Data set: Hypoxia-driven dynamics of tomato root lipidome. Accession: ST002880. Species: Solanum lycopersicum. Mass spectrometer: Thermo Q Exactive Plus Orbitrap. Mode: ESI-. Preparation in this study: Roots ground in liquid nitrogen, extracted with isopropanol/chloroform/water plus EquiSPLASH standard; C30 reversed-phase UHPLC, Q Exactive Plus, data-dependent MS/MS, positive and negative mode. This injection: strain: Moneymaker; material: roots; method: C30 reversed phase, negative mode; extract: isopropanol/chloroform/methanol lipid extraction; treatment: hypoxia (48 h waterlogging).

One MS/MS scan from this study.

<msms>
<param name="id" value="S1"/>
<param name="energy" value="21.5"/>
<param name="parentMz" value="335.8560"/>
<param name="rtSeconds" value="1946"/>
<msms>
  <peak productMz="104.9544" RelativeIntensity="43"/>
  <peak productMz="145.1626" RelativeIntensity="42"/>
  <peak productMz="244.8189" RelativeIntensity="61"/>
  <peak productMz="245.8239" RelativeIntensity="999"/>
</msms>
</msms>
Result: Reads as inorganic or metal-containing ion. (p = 0.65)
